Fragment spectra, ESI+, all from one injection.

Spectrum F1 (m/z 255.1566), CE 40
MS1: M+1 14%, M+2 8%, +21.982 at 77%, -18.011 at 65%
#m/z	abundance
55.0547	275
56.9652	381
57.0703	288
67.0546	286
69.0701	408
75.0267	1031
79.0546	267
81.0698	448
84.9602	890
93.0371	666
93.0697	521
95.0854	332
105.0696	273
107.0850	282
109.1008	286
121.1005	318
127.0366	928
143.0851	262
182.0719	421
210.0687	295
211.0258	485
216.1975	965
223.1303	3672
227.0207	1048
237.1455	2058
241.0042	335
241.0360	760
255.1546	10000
Mass differences fit CH4O to 223.1303. By mass alone: 69.0701 C5H9+, 57.0703 C4H9+, 55.0547 C4H7+. RT 6.3 min.

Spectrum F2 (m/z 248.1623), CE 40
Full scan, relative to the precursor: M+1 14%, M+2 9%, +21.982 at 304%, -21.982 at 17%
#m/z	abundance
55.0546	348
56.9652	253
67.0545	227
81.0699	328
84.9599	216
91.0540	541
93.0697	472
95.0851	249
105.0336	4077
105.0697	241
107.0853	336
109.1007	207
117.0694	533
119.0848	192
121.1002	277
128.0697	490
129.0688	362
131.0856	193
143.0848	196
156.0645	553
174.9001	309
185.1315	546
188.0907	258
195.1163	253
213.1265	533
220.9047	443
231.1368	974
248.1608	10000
Mass differences fit NH3 to 231.1368, H2O + NH3 to 213.1265. By mass alone: 107.0853 C8H11+, 105.0697 C8H9+, 93.0697 C7H9+, 91.0540 C7H7+, 81.0699 C6H9+, 67.0545 C5H7+, 55.0546 C4H7+. RT 6.2 min.

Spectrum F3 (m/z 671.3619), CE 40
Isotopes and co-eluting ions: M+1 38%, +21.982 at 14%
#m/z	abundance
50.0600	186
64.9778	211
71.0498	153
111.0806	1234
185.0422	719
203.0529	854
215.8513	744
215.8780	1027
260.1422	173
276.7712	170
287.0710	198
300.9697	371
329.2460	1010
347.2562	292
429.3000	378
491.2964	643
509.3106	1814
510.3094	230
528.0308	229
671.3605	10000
Ion formula probably C32H56NaO13+. RT 6.2 min.
Peaks:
  671.3605: C32H56NaO13+ precursor
  509.3106: C26H46NaO8+
  429.3000: C25H42NaO4+
  347.2562: C20H36NaO3+
  329.2460: C20H34NaO2+
  287.0710: C19H11O3+
  203.0529: C6H12NaO6+
  185.0422: C6H10NaO5+
  111.0806: C7H11O+
  71.0498: C4H7O+

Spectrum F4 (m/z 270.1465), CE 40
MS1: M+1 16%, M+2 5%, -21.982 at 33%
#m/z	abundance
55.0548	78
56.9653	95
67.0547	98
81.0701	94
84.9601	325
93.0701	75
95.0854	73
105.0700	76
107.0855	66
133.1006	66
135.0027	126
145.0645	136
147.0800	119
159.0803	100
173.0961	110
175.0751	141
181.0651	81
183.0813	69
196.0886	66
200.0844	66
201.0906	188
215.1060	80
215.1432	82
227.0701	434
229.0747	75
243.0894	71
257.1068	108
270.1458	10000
By mass alone: 107.0855 C8H11+, 105.0700 C8H9+, 95.0854 C7H11+, 93.0701 C7H9+, 81.0701 C6H9+, 67.0547 C5H7+, 55.0548 C4H7+. RT 6.2 min.

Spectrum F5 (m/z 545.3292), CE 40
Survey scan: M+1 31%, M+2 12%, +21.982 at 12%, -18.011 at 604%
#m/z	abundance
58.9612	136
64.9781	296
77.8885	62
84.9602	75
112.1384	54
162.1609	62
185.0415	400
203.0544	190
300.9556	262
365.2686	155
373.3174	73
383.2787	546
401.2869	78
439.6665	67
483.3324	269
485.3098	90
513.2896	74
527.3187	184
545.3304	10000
Ion formula probably C26H50NaO10+. Another ion of the same compound would help confirm this. RT 6.3 min.

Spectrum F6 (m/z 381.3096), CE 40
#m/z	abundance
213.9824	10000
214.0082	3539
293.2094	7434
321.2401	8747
Ion formula C22H41N2O3+; adduct and structure open. This scan alone may not settle the call. The spectrum may be mixed. RT 6.3 min.

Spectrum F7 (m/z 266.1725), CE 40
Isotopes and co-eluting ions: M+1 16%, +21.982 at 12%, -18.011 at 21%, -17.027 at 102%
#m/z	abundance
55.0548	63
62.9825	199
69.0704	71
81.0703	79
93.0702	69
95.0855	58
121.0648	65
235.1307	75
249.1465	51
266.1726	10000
Likely formula C13H25NO3 ([M+Na]+, ion C13H25NNaO3+). Likely class: Fatty Acyls. Another ion of the same compound would help confirm this. RT 6.3 min.
Peaks:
  266.1726: C13H25NNaO3+ precursor
  249.1465: C13H22NaO3+ (NH3 lost)
  235.1307: C12H20NaO3+ (CH5N lost)
  121.0648: C8H9O+
  95.0855: C7H11+
  93.0702: C7H9+
  81.0703: C6H9+
  69.0704: C5H9+
  55.0548: C4H7+

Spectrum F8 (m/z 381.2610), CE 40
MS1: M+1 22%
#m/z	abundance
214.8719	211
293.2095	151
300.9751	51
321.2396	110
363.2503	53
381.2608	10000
Ion formula probably C20H38NaO5+. RT 6.2 min.

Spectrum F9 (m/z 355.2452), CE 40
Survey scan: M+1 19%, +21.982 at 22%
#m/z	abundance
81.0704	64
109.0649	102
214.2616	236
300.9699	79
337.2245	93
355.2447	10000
Ion formula probably C18H36NaO5+. This scan alone may not settle the call. RT 6.3 min.

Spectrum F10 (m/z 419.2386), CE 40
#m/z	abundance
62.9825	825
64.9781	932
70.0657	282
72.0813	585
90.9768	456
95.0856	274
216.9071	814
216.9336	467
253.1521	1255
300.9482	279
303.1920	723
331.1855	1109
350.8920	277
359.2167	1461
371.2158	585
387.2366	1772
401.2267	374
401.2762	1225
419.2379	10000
By mass alone: 95.0856 C7H11+, 72.0813 C4H10N+, 70.0657 C4H8N+. Often a marker: 70.0657 (proline immonium); isomers are possible. The spectrum may be mixed. RT 6.2 min.

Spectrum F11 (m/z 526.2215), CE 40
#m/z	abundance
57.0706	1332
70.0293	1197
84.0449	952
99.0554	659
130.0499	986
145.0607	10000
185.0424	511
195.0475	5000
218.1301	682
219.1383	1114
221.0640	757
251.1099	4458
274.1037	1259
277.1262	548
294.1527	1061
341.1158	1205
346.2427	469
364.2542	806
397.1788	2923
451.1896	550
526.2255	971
By mass alone: 145.0607 C5H9N2O3+, 130.0499 C5H8NO3+, 99.0554 C4H7N2O+, 84.0449 C4H6NO+, 70.0293 C3H4NO+, 57.0706 C4H9+. Ranked ion formulas (unconfirmed): C24H36N3O8S+ (score 0.29, explains 100%). The spectrum may be mixed. RT 6.2 min.

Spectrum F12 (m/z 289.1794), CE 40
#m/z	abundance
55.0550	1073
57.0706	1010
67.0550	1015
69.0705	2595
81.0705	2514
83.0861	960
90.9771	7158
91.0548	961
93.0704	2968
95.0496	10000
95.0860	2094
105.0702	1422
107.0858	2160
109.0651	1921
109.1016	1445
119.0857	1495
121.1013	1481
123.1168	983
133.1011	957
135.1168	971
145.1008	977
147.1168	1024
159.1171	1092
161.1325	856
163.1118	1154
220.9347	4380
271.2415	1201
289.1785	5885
Ion formula probably C18H25O3+. The spectrum may be mixed. RT 6.3 min.
Candidates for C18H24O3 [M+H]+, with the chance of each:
  Estriol, CC12CCC3c4ccc(O)cc4CCC3C1CC(O)C2O 24%
  Hynapene B, CC1=C(C=CC=CC(=O)O)C2C(C)CC(C)CC2CC1=O 5%
  something else 71%
Peaks:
  289.1785: C18H25O3+ precursor
  163.1118: C11H15O+
  161.1325: C12H17+
  159.1171: C12H15+
  147.1168: C11H15+
  145.1008: C11H13+
  135.1168: C10H15+
  133.1011: C10H13+
  123.1168: C9H15+
  121.1013: C9H13+
  119.0857: C9H11+
  109.1016: C8H13+
  109.0651: C7H9O+
  107.0858: C8H11+
  105.0702: C8H9+
  95.0860: C7H11+
  95.0496: C6H7O+
  93.0704: C7H9+
  91.0548: C7H7+
  83.0861: C6H11+
  81.0705: C6H9+
  69.0705: C5H9+
  67.0550: C5H7+
  57.0706: C4H9+
  55.0550: C4H7+

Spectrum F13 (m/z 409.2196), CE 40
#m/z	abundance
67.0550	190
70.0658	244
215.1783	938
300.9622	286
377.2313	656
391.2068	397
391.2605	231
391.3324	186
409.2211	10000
By mass alone: 70.0658 C4H8N+, 67.0550 C5H7+. Often a marker: 70.0658 (proline immonium); isomers are possible. The spectrum may be mixed. RT 6.3 min.

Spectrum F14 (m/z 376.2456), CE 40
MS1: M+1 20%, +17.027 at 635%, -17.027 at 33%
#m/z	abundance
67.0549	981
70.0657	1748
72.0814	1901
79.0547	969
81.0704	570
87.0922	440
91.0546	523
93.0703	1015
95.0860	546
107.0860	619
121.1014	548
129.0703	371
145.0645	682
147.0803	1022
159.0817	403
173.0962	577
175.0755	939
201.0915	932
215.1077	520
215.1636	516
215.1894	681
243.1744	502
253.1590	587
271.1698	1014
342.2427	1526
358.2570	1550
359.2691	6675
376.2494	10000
By mass alone: 129.0703 C10H9+, 121.1014 C9H13+, 107.0860 C8H11+, 95.0860 C7H11+, 93.0703 C7H9+, 91.0546 C7H7+, 87.0922 C4H11N2+, 81.0704 C6H9+, 79.0547 C6H7+, 72.0814 C4H10N+, 70.0657 C4H8N+, 67.0549 C5H7+. Often a marker: 70.0657 (proline immonium); isomers are possible. RT 6.3 min.

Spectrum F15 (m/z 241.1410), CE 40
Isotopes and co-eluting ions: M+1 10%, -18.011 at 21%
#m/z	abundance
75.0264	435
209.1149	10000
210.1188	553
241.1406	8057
Likely formula C11H22O4 ([M+Na]+, ion C11H22NaO4+). RT 6.2 min.
Peaks:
  241.1406: C11H22NaO4+ precursor
  209.1149: C10H18NaO3+ (CH4O lost)

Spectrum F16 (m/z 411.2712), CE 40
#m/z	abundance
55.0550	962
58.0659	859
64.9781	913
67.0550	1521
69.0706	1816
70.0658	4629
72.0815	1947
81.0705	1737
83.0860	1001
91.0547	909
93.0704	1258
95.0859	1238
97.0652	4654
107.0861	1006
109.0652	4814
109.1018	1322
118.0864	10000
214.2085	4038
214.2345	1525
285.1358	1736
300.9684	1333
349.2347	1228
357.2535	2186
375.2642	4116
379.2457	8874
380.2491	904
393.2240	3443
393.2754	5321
Mass differences fit CH4O to 379.2457. By mass alone: 118.0864 C5H12NO2+, 109.1018 C8H13+, 109.0652 C7H9O+, 107.0861 C8H11+, 97.0652 C6H9O+, 95.0859 C7H11+, 93.0704 C7H9+, 91.0547 C7H7+, 83.0860 C6H11+, 81.0705 C6H9+, 72.0815 C4H10N+, 70.0658 C4H8N+, 69.0706 C5H9+, 67.0550 C5H7+, 58.0659 C3H8N+, 55.0550 C4H7+. Often a marker: 70.0658 (proline immonium); isomers are possible. The spectrum may be mixed. RT 6.2 min.

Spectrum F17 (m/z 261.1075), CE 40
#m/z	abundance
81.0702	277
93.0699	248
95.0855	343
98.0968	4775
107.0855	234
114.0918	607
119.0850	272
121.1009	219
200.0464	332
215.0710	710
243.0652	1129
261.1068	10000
By mass alone: 114.0918 C6H12NO+, 98.0968 C6H12N+, 95.0855 C7H11+, 93.0699 C7H9+, 81.0702 C6H9+. The spectrum may be mixed. RT 6.2 min.

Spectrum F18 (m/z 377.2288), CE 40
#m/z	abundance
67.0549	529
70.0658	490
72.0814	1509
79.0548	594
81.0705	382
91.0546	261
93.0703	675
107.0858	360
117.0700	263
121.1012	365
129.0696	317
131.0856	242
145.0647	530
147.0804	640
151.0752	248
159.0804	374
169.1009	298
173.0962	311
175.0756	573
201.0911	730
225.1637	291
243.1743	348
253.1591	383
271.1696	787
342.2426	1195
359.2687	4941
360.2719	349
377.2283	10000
By mass alone: 129.0696 C10H9+, 121.1012 C9H13+, 117.0700 C9H9+, 107.0858 C8H11+, 93.0703 C7H9+, 91.0546 C7H7+, 81.0705 C6H9+, 79.0548 C6H7+, 72.0814 C4H10N+, 70.0658 C4H8N+, 67.0549 C5H7+. The spectrum may be mixed. RT 6.3 min.

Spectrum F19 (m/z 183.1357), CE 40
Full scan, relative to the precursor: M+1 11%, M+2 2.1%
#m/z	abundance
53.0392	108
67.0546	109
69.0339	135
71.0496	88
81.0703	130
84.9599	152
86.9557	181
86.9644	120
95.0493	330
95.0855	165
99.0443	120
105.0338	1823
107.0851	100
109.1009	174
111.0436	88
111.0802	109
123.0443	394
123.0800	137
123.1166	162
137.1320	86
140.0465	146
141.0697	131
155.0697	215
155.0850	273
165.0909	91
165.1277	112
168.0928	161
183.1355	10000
By mass alone: 109.1009 C8H13+. RT 6.2 min.

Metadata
Organism: Triticum aestivum
Instrument: Thermo Q Exactive HF-X Orbitrap
Strain: Zhoumai 22
Material: grain
Extract: 80% methanol
Method: positive polarity, C18
Sample metadata: chromatography: Reversed phase; Thermo Hypersil GOLD C18 (100 x 2.1mm, 1.9um); sample source: wheat grains
Dataset: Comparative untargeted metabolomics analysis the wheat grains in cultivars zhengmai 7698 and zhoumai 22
